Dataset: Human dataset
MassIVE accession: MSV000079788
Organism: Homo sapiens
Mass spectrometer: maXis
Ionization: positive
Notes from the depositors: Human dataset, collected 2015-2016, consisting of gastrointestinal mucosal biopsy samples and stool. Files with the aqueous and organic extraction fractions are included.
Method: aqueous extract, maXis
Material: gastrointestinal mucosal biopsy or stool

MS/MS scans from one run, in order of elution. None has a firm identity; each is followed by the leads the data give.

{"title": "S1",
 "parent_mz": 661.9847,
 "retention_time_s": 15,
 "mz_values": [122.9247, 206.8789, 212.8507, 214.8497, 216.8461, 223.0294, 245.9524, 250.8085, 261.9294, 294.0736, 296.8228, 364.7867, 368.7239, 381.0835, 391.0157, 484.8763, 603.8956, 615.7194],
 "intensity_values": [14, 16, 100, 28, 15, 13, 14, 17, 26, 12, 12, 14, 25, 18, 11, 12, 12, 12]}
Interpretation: Reads as inorganic or metal-containing ion.

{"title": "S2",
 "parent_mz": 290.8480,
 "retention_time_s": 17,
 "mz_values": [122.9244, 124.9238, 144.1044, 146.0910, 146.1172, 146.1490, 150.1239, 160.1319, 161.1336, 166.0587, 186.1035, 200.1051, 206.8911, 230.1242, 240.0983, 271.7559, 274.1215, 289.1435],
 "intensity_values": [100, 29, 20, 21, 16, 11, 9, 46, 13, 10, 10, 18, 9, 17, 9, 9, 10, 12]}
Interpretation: Reads as inorganic or metal-containing ion. A better scan would help confirm this.

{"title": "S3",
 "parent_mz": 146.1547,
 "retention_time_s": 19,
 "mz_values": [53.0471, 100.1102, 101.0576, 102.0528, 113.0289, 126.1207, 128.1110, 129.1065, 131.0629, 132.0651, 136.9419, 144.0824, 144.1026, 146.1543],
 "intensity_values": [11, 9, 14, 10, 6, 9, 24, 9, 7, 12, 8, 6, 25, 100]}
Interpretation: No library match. No confident formula.

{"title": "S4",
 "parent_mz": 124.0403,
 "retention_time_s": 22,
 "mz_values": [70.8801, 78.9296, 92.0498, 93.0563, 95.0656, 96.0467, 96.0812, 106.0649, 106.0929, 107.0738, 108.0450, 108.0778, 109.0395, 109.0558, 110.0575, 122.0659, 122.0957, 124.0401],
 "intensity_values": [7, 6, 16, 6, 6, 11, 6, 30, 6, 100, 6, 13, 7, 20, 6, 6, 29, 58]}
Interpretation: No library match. No confident formula. Precursor loses CO to 96.0467. By mass alone: 108.0450 C6H6NO+, 92.0498 C6H6N+.

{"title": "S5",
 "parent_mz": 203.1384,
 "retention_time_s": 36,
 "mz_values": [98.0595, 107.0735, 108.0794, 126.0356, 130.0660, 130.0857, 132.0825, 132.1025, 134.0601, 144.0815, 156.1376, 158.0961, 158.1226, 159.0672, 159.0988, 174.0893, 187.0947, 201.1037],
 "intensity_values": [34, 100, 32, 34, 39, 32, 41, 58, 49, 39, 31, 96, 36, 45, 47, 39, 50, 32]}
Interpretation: Ion C9H19N2O3+, likely [M+H]+ of C9H18N2O3; structure open. Much of the strong signal is not assigned to this ion.

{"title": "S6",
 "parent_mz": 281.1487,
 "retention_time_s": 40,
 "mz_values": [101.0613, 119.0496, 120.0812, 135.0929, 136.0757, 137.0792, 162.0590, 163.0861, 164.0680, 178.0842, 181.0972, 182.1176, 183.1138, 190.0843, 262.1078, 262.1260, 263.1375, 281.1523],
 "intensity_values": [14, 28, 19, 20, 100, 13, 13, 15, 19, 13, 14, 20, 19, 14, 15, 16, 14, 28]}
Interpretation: Ion C14H21N2O4+, likely [M+H]+ of C14H20N2O4; structure open.
Structure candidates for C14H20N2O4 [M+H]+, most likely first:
- CC(C)(C)OC(=O)NC(Cc1ccc(N)cc1)C(=O)O, p=0.06
- CC(C)(C)OC(=O)NC(Cc1ccc(O)cc1)C(N)=O, p=0.05
- Tyrosyl-Valine, CC(C)C(NC(=O)C(N)Cc1ccc(O)cc1)C(=O)O, p=0.03
- something else, p=0.86
Peak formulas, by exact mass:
- 119.0496 C8H7O+ (loss of C6H14N2O3)
- 120.0812 C8H10N+ (loss of C6H11NO4)
- 136.0757 C8H10NO+ (loss of C6H11NO3)
- 163.0861 C9H11N2O+ (loss of C5H10O3)
- 181.0972 C9H13N2O2+ (loss of C5H8O2)
- 182.1176 C10H16NO2+ (loss of C4H5NO2)
- 183.1138 C9H15N2O2+ (loss of C5H6O2)
- 263.1375 C14H19N2O3+ (loss of H2O)
- 281.1523 C14H21N2O4+ (precursor)

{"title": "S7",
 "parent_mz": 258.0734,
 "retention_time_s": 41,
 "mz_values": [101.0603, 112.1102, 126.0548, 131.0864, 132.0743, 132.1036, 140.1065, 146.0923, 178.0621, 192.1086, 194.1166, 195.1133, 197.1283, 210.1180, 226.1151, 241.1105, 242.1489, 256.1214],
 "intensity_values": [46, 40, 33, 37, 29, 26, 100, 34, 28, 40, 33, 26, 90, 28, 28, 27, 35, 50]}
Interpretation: Ion formula probably C12H13NNaO4+. This ion alone may not settle the call. Much of the strong signal is not assigned to this ion.

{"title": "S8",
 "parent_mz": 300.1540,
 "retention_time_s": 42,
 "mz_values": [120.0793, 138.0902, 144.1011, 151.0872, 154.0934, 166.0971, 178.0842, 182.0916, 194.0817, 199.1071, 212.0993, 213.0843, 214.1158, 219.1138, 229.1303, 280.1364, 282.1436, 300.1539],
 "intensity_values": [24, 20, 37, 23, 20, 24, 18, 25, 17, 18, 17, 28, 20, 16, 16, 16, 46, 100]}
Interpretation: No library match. No confident formula. Precursor loses H2O to 282.1436. By mass alone: 166.0971 C8H12N3O+.

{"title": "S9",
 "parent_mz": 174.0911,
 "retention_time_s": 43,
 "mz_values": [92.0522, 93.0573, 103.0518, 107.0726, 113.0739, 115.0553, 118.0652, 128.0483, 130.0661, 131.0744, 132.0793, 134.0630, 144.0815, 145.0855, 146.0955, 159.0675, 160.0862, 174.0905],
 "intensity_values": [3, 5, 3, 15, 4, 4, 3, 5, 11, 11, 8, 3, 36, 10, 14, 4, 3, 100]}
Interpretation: Ion C11H12NO+, likely [M+H]+ of C11H11NO; structure open. A better scan would help confirm this.
Structure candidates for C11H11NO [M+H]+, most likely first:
- Pyroquilon, O=C1CCc2cccc3c2N1CC3, p=0.15
- 2,6-dimethyl-4H-quinolin-3-one, CC1=Nc2ccc(C)cc2CC1=O, p=0.03
- something else, p=0.82
Peak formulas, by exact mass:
- 93.0573 C6H7N+•
- 107.0726 C7H9N+•
- 118.0652 C8H8N+ (loss of C3H4O)
- 144.0815 C10H10N+ (loss of CH2O)
- 146.0955 C10H12N+ (loss of CO)
- 159.0675 C10H9NO+•
- 174.0905 C11H12NO+ (precursor)

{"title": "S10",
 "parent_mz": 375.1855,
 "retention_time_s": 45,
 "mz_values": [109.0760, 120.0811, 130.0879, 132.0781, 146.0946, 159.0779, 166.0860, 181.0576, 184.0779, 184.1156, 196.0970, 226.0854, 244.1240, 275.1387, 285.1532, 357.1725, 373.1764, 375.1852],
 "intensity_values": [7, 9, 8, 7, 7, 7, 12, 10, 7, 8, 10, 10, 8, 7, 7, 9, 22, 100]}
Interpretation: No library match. No confident formula. By mass alone: 120.0811 C8H10N+, 109.0760 C6H9N2+.

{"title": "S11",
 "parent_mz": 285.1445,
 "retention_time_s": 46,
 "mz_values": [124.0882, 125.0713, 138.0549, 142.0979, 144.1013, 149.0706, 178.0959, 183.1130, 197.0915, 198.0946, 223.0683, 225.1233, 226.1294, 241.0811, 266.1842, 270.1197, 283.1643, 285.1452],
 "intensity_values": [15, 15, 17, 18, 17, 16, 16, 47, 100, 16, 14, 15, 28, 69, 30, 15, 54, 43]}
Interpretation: Ion formula probably C13H21N2O5+.
Structure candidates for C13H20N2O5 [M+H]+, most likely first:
- Palythene, CC=CNC1=C(OC)C(=NCC(=O)O)CC(O)(CO)C1, p=0.20
- something else, p=0.80
Peak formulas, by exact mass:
- 125.0713 C6H9N2O+ (loss of C7H12O4)
- 138.0549 C7H8NO2+ (loss of C6H13NO3)
- 144.1013 C7H14NO2+ (loss of C6H7NO3)
- 149.0706 C8H9N2O+ (loss of C5H12O4)
- 183.1130 C9H15N2O2+ (loss of C4H6O3)
- 197.0915 C9H13N2O3+ (loss of C4H8O2)
- 225.1233 C11H17N2O3+ (loss of C2H4O2)
- 241.0811 C10H13N2O5+ (loss of C3H8)
- 270.1197 C12H18N2O5+•
- 285.1452 C13H21N2O5+ (precursor)

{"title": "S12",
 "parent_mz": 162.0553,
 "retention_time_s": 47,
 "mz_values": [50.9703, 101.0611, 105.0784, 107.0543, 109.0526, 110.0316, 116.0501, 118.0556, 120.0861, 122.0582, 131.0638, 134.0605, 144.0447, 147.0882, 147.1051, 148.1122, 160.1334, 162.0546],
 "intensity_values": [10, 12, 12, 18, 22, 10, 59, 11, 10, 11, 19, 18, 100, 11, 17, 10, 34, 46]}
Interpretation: Ion formula probably C9H8NO2+.
Structure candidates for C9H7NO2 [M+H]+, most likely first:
- 2,8-Quinolinediol, O=c1ccc2cccc(O)c2[nH]1, p=0.10
- something else, p=0.90
Peak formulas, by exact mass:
- 109.0526 C6H7NO+•
- 116.0501 C8H6N+ (loss of CH2O2)
- 134.0605 C8H8NO+ (loss of CO)
- 144.0447 C9H6NO+ (loss of H2O)
- 162.0546 C9H8NO2+ (precursor)

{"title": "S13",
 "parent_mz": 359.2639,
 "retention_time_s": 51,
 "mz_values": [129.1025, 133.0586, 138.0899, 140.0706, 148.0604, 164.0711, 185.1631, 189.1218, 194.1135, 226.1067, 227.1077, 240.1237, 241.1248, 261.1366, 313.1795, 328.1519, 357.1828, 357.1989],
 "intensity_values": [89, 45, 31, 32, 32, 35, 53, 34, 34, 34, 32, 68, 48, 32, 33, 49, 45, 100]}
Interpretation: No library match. No confident formula. By mass alone: 129.1025 C6H13N2O+.

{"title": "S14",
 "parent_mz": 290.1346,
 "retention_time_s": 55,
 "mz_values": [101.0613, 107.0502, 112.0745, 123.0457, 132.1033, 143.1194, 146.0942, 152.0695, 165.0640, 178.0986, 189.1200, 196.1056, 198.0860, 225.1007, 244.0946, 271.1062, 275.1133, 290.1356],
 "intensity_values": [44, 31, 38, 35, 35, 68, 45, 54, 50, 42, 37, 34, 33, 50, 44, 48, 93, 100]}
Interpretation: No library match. No confident formula. Precursor loses C2H6O to 244.0946.

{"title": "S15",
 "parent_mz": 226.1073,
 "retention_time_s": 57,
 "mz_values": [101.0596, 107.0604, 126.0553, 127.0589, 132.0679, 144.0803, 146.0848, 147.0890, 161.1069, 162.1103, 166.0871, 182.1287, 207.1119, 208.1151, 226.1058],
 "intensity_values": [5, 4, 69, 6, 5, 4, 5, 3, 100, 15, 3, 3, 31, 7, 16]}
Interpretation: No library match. No confident formula. By mass alone: 161.1069 C10H13N2+, 126.0553 C6H8NO2+.

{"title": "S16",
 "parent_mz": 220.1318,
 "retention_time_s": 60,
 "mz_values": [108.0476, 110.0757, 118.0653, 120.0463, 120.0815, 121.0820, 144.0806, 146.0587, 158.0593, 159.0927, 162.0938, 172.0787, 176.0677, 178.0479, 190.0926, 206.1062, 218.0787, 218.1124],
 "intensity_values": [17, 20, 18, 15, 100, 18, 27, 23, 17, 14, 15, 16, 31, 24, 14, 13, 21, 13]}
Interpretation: Ion formula probably C13H18NO2+. Much of the strong signal is not assigned to this ion.

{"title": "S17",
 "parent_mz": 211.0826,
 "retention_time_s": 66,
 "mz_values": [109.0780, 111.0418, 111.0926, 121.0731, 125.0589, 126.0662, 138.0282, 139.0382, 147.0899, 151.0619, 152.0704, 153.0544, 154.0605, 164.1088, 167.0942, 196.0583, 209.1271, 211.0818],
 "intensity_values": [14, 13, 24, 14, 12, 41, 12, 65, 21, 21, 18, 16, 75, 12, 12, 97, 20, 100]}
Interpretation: Ion C8H11N4O3+, likely [M+H]+ of C8H10N4O3; structure open.
Structure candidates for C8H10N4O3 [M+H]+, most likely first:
- 1,3,7-trimethyluric acid, Cn1c(=O)c2c(nc(O)n2C)n(C)c1=O, p=0.35
- 1,7,9-trimethyl-3H-purine-2,6,8-trione, Cn1c(=O)[nH]c2c(c1=O)n(C)c(=O)n2C, p=0.04
- 2-methoxy-1,7-dimethyl-9H-purine-6,8-dione, COc1nc2nc(O)n(C)c2c(=O)n1C (in silico), p=0.03
- something else, p=0.58
Peak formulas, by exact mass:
- 111.0418 C4H5N3O+•
- 111.0926 C6H11N2+ (loss of C2N2O3)
- 126.0662 C5H8N3O+ (loss of C3H3NO2)
- 151.0619 C6H7N4O+ (loss of C2H4O2)
- 154.0605 C6H8N3O2+ (loss of C2H3NO)
- 196.0583 C7H8N4O3+•
- 211.0818 C8H11N4O3+ (precursor)

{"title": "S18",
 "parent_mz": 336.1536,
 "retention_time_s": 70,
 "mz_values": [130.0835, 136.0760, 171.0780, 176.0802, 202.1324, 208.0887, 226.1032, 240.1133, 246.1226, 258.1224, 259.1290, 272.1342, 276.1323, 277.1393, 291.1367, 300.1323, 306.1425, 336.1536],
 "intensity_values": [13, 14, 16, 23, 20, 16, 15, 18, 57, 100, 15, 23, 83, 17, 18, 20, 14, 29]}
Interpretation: Ion C16H22N3O5+, likely [M+H]+ of C16H21N3O5; structure open. A better scan would help confirm this.
Peak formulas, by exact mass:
- 136.0760 C8H10NO+
- 171.0780 C10H9N3+•
- 208.0887 C15H12O+•
- 240.1133 C14H14N3O+ (loss of C2H8O4)
- 246.1226 C13H16N3O2+ (loss of C3H6O3)
- 258.1224 C14H16N3O2+ (loss of C2H6O3)
- 259.1290 C11H19N2O5+ (loss of C5H3N)
- 336.1536 C16H22N3O5+ (precursor)

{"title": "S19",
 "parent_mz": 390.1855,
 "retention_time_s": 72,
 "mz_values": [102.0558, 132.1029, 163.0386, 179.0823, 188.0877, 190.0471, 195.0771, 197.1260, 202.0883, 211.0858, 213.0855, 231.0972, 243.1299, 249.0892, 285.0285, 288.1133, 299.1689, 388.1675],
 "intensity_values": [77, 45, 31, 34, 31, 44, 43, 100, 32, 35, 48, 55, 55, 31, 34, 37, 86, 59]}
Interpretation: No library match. No confident formula. By mass alone: 102.0558 C4H8NO2+.

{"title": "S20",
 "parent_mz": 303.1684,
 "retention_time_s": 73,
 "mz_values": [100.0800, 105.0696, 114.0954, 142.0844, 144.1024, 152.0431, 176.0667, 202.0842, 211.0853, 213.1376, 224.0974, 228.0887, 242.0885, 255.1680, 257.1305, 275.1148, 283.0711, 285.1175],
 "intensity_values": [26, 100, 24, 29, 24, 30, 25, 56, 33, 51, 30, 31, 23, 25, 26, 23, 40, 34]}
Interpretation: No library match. No confident formula. By mass alone: 144.1024 C7H14NO2+, 105.0696 C8H9+.

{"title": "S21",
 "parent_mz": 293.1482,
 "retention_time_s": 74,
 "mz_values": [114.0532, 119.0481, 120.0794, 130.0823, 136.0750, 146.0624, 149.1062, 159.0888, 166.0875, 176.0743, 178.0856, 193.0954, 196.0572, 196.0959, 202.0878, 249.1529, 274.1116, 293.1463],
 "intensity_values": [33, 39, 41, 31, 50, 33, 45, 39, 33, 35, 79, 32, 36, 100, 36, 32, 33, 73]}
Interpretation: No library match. Candidate ion formulas, none certain: C15H21N2O4+ 0.15.

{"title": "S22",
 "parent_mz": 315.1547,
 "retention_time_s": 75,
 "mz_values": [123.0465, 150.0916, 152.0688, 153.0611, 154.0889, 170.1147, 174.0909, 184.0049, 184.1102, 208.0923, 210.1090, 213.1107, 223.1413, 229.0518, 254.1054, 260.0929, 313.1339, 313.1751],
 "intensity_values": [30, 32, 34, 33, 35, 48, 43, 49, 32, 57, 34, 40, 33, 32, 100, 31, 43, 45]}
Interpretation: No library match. No confident formula. By mass alone: 150.0916 C9H12NO+.

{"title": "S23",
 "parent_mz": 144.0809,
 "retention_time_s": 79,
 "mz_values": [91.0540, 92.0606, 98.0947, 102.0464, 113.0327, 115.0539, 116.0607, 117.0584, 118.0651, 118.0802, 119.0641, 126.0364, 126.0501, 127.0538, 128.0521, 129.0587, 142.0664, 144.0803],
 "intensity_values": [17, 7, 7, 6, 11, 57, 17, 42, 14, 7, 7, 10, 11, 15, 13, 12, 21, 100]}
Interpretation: Composition C10H10N+; not identified further. A better scan would help confirm this.

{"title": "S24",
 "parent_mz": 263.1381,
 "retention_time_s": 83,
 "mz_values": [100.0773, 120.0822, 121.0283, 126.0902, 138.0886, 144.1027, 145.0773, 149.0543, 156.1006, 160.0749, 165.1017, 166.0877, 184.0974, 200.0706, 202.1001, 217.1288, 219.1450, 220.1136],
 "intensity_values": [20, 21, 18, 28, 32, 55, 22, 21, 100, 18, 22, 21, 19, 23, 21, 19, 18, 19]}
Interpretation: Ion formula probably C14H19N2O3+.

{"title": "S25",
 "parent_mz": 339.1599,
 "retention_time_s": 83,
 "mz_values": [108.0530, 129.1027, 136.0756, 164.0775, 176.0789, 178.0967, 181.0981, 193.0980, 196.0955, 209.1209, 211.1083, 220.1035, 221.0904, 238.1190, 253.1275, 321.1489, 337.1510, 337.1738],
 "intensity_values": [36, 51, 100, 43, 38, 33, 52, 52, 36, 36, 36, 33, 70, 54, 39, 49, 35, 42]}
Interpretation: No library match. No confident formula. Precursor loses H2O to 321.1489. By mass alone: 129.1027 C6H13N2O+.
